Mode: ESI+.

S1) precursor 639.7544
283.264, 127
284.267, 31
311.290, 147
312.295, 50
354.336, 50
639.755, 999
Likely inorganic or metal-containing ion. This scan alone may not settle the call. Confidence 0.78. RT = 569 s

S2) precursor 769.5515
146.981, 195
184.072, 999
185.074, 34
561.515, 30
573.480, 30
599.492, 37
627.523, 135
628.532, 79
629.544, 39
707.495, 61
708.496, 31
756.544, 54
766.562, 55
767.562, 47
Best ion formula, uncertain: C42H78N2O8P+. This ion alone may not settle the call. RT = 564 s

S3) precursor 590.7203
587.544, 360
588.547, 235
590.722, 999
Likely inorganic or metal-containing ion. This scan alone may not settle the call. Confidence 0.78. RT = 563 s

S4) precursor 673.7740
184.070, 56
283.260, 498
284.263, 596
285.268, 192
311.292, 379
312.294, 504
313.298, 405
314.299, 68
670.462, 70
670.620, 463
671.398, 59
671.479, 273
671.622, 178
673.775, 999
Likely inorganic or metal-containing ion. This scan alone may not settle the call. Confidence 0.77. RT = 581 s

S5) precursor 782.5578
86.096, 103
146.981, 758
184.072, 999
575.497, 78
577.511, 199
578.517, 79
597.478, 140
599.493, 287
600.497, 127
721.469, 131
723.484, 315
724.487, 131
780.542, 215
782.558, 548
Precursor loses C3H9N to 723.484. Fragments with one fitting formula: 86.096 C5H12N+. No confident formula. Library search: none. RT = 573 s

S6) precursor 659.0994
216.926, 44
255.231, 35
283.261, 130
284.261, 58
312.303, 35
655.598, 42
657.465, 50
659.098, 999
Likely inorganic or metal-containing ion. This scan alone may not settle the call. Confidence 0.78. RT = 581 s

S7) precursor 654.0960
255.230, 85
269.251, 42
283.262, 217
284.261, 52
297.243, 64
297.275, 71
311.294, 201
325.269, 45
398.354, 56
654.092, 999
Likely inorganic or metal-containing ion. This scan alone may not settle the call. Confidence 0.78. RT = 568 s

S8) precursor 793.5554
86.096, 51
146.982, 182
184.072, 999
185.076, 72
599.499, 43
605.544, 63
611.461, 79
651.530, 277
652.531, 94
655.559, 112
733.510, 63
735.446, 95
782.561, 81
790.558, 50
Best ion formula, uncertain: C45H79NO8P+. What was isolated is the M+1 isotope of that ion. RT = 558 s

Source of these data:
Species: Mus musculus
Acquired on: impact
Preparation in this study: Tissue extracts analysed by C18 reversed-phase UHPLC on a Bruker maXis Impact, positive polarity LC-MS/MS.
Treatment: Trichomonas colonization
Method: C18 RP-UHPLC positive maXis Impact
Material: uterus
